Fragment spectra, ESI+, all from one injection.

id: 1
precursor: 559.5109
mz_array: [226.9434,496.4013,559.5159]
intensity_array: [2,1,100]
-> Composition C34H68N2NaO2+; not identified further. Another ion of the same compound would help confirm this. Elutes at 589 s.

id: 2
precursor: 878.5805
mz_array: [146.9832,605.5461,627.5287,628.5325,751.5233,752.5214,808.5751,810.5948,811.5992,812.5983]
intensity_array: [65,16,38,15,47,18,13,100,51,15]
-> Best ion formula, uncertain: C47H86NNaO10P+. Another ion of the same compound would help confirm this. Elutes at 600 s.

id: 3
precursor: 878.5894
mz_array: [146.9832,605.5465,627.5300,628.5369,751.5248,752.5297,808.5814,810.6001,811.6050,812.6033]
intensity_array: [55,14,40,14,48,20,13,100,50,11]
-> Best ion formula, uncertain: C47H86NNaO10P+. Another ion of the same compound would help confirm this. Elutes at 695 s.

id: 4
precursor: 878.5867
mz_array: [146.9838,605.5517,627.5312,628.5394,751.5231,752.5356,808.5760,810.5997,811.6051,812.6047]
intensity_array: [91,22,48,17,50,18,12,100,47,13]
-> Best ion formula, uncertain: C47H86NNaO10P+. Another ion of the same compound would help confirm this. Elutes at 565 s.

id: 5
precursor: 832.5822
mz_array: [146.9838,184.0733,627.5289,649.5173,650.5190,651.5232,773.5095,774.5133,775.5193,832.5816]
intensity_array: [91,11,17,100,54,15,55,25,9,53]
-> Losses from the precursor: C3H9N to 773.5095. Best ion formula, uncertain: C46H84NNaO8P+. Likely class: Glycerophospholipids. Elutes at 695 s.

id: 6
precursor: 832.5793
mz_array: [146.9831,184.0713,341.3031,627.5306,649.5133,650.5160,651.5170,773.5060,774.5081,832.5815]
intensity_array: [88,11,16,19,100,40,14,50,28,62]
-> Losses from the precursor: C3H9N to 773.5060. Main product ions: 774.5081 C42H74NNaO8P+, 773.5060 C43H75NaO8P+. Best ion formula, uncertain: C46H84NNaO8P+. Likely class: Glycerophospholipids. Elutes at 600 s.

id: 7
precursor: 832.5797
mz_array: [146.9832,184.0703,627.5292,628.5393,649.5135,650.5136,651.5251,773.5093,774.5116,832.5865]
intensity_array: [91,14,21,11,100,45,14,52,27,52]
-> Losses from the precursor: C3H9N to 773.5093. Best ion formula, uncertain: C46H84NNaO8P+. Likely class: Glycerophospholipids. Elutes at 726 s.

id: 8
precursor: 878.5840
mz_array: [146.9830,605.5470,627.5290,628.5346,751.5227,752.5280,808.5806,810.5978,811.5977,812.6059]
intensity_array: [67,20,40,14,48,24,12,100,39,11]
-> Best ion formula, uncertain: C47H86NNaO10P+. Another ion of the same compound would help confirm this. Elutes at 631 s.

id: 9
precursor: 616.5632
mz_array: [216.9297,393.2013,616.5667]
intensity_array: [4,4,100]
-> Best ion formula, uncertain: C40H74NO3+. This scan alone may not settle the call. Elutes at 638 s.

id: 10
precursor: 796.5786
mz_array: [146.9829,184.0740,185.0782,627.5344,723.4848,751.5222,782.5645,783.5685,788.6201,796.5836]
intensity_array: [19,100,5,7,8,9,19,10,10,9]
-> C45H83NO8P+; most likely C45H82NO8P as [M+H]+. No structure assigned. Likely class: Glycerophospholipids. This scan alone may not settle the call. Elutes at 548 s.

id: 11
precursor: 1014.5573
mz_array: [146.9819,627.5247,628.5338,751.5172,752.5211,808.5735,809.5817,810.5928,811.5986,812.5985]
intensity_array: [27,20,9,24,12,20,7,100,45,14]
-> Best ion formula, uncertain: C53H84NNaO14P+. What was isolated is the M+2 isotope of that ion. Elutes at 626 s.

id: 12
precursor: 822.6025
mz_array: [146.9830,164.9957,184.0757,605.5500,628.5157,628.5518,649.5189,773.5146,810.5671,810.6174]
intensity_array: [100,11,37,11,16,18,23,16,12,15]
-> Best ion formula, uncertain: C47H85NO8P+. Elutes at 654 s.

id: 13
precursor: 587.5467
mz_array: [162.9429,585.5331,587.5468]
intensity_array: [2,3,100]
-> Reads as inorganic or metal-containing ion. This scan alone may not settle the call. Elutes at 636 s.

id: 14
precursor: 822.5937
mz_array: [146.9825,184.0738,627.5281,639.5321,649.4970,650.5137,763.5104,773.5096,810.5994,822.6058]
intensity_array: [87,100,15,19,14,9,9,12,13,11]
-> Best ion formula, uncertain: C47H85NO8P+. Elutes at 554 s.

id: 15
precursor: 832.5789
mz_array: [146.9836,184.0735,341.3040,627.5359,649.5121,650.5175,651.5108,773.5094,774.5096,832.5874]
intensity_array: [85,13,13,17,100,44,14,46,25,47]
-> Losses from the precursor: C3H9N to 773.5094. Best ion formula, uncertain: C46H84NNaO8P+. Likely class: Glycerophospholipids. Elutes at 633 s.

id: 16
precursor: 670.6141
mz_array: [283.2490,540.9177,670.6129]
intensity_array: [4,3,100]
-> Likely the lipid Cer 42:2;O2 (C42H81NO3, [M+Na]+). Another ion of the same compound would help confirm this. Elutes at 688 s.

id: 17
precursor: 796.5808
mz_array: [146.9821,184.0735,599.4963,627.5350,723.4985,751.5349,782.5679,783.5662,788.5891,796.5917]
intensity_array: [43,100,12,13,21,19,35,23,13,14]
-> Peaks explained: 782.5679 C44H81NO8P+, 723.4985 C41H72O8P+, 627.5350 C41H71O4+, 184.0735 C5H15NO4P+. Best ion formula, uncertain: C45H83NO8P+. Elutes at 705 s.

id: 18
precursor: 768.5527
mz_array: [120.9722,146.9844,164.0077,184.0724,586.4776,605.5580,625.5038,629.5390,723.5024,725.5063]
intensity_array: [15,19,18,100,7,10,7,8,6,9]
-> Fragments: 725.5063 C41H74O8P+, 184.0724 C5H15NO4P+. C43H79NO8P+; most likely C43H78NO8P as [M+H]+. No structure assigned. Likely class: Glycerophospholipids. Elutes at 554 s.

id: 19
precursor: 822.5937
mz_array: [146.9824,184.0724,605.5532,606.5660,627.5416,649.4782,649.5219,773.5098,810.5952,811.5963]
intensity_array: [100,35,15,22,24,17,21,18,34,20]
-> Best ion formula, uncertain: C47H85NO8P+. This scan alone may not settle the call. Elutes at 595 s.

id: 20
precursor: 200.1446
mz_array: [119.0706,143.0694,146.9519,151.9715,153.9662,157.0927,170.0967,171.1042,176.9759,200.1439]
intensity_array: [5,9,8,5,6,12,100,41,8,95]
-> Best ion formula, uncertain: C14H18N+. This scan alone may not settle the call. Elutes at 772 s.

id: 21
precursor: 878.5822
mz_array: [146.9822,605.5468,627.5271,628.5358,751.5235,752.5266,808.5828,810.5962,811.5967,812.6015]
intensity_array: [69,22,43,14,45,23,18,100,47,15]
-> Best ion formula, uncertain: C47H86NNaO10P+. Another ion of the same compound would help confirm this. Elutes at 726 s.

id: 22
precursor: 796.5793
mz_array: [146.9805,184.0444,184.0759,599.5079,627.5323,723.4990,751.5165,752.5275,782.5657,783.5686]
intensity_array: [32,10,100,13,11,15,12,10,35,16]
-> Best ion formula, uncertain: C45H83NO8P+. Elutes at 641 s.

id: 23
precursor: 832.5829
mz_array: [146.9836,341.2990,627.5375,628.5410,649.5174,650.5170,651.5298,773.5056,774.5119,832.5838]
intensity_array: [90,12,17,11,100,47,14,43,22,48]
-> Losses from the precursor: C3H9N to 773.5056. Best ion formula, uncertain: C46H84NNaO8P+. Likely class: Glycerophospholipids. Elutes at 664 s.

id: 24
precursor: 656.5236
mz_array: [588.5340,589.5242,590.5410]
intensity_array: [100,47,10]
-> Reads as inorganic or metal-containing ion. This scan alone may not settle the call. Elutes at 597 s.

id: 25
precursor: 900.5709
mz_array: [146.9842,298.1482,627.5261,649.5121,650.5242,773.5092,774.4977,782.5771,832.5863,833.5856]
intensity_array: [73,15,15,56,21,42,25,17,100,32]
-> Best ion formula, uncertain: C49H84NNaO10P+. Another ion of the same compound would help confirm this. Elutes at 619 s.

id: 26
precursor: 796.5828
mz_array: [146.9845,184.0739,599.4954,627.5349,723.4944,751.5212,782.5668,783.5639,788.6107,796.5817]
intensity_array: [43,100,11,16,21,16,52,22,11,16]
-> Losses from the precursor: C2H7N to 751.5212. Best ion formula, uncertain: C45H83NO8P+. Elutes at 731 s.

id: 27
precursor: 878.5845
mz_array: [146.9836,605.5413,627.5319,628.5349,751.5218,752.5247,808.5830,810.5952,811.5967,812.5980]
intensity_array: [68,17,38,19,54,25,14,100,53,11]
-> Best ion formula, uncertain: C47H86NNaO10P+. Another ion of the same compound would help confirm this. Elutes at 664 s.

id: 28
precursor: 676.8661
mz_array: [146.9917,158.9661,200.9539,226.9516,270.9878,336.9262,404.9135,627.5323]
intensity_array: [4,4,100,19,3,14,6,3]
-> Reads as inorganic or metal-containing ion. Elutes at 740 s.

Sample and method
Source given for the study: animalia
MS platform: maXis
Preparation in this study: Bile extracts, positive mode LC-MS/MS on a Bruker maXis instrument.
Method: positive mode LC-MS/MS, maXis
Material: bile
Dataset: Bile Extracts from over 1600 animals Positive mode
Keywords: Bile Acids, Animals, Bile Salts
